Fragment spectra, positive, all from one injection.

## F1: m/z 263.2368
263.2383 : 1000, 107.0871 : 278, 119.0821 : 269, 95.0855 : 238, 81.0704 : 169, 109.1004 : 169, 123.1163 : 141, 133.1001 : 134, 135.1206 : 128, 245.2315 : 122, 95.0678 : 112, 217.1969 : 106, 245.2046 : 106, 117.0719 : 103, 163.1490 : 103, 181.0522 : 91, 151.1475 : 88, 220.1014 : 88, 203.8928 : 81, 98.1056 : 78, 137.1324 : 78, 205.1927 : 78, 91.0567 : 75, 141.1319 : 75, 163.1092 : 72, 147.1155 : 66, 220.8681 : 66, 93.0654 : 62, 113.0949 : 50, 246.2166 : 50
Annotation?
Ion formula C18H31O+; adduct and structure open. Eluted at 9.2 min.

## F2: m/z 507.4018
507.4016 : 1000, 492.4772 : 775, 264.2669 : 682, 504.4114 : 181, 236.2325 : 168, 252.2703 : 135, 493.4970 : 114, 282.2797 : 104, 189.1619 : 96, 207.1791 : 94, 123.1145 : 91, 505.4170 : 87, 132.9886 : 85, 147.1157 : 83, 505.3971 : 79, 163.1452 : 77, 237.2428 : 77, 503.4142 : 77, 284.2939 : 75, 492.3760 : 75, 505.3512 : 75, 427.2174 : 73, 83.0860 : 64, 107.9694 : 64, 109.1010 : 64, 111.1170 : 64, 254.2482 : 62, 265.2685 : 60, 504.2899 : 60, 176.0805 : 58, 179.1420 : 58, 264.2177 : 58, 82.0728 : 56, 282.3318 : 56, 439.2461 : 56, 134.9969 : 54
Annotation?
Small ions: 111.1170 C8H15+, 109.1010 C8H13+, 83.0860 C6H11+. Formula: undetermined. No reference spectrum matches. Eluted at 9.2 min.

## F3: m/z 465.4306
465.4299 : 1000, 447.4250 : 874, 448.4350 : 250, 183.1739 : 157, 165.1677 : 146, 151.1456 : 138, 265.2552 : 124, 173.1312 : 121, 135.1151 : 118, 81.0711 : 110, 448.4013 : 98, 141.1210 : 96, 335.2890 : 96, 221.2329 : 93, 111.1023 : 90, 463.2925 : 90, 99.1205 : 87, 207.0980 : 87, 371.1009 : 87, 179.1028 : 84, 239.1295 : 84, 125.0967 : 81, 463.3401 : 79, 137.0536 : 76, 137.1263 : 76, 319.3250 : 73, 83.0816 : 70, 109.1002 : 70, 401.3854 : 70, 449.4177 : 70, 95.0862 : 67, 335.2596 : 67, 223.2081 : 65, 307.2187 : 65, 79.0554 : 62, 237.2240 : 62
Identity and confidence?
Tentative composition C30H57O3+. Another ion of the same compound would help confirm this. Eluted at 9.5 min.

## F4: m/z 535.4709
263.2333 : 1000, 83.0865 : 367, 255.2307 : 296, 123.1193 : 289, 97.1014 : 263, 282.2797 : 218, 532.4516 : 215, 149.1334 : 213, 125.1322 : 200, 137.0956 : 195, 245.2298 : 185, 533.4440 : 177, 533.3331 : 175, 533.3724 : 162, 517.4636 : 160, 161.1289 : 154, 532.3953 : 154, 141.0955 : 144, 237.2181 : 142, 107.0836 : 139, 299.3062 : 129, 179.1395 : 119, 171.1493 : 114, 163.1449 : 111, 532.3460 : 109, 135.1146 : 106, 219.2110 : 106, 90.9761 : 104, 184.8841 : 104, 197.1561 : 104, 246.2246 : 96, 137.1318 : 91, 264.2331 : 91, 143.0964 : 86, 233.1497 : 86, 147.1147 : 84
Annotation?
Tentative composition C34H63O4+. A better scan would help confirm this. Much of the strong signal is not assigned to this ion. Eluted at 9.6 min.

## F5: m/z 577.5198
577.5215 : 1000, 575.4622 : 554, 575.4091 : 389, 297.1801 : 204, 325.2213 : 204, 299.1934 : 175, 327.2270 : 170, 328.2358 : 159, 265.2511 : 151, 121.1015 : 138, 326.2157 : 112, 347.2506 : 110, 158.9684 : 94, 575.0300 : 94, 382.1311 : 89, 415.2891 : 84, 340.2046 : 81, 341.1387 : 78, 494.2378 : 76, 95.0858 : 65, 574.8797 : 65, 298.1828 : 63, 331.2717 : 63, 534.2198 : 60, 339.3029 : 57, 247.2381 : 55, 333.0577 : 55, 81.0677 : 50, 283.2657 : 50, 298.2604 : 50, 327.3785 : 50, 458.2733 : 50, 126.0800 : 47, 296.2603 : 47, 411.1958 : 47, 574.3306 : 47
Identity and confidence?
Ion formula C37H69O4+; adduct and structure open. Another ion of the same compound would help confirm this. Much of the strong signal is not assigned to this ion. Eluted at 9.6 min.

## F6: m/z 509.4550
263.2373 : 1000 "C18H31O+", 245.2268 : 441 "C18H29+", 97.1017 : 322 "C7H13+", 83.0861 : 255 "C6H11+", 282.2713 : 177, 111.1170 : 175 "C8H15+", 121.1003 : 172 "C9H13+", 135.1161 : 150 "C10H15+", 179.1440 : 148 "C12H19O+", 181.1595 : 146 "C12H21O+", 165.1259 : 137, 281.2430 : 134, 197.1492 : 127, 139.1479 : 125 "C10H19+", 163.1492 : 116, 179.1790 : 116 "C13H23+", 137.0958 : 115 "C9H13O+", 264.2425 : 109, 506.4340 : 107, 185.1543 : 106 "C11H21O2+", 229.2198 : 104, 189.1628 : 103 "C14H21+", 133.0989 : 97, 175.1531 : 95, 507.2944 : 94, 207.1740 : 91 "C14H23O+", 109.0991 : 89, 161.1322 : 88 "C12H17+", 165.1647 : 88 "C12H21+", 169.1241 : 88, 299.3053 : 88, 149.1309 : 85, 95.0851 : 83 "C7H11+", 155.1072 : 83 "C9H15O2+", 246.2271 : 83, 283.2748 : 82
What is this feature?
Tentative composition C32H61O4+. A better scan would help confirm this. Eluted at 9.6 min.

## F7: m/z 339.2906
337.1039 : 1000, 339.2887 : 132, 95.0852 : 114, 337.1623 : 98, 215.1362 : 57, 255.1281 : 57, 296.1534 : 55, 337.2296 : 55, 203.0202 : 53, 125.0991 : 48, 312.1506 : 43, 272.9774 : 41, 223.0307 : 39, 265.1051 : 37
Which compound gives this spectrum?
Ion formula C21H39O3+; adduct and structure open. Possibly formed in the source. Much of the strong signal is not assigned to this ion. Eluted at 9.7 min.

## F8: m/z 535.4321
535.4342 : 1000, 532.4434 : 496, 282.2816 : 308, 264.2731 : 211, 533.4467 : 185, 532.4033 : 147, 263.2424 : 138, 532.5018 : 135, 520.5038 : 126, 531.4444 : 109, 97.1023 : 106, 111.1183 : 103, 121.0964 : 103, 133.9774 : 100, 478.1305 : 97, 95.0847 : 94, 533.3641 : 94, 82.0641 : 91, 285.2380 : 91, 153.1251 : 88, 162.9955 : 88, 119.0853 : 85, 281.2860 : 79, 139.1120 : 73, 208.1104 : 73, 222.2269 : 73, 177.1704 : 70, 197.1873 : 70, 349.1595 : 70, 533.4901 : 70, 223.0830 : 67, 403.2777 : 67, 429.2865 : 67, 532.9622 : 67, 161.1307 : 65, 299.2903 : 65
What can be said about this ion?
Small ions: 139.1120 C9H15O+, 121.0964 C4H13N2O2+, 119.0853 C9H11+, 95.0847 C7H11+. Formula: undetermined. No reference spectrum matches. Eluted at 9.7 min.

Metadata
Source: Homo sapiens
Mass spectrometer: impact
Method: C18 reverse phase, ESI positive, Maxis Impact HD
Time: day 24
Extract: ethanol-water (9:1)
Clinical group: healthy
Material: feces
Title: Malawi Legume Study
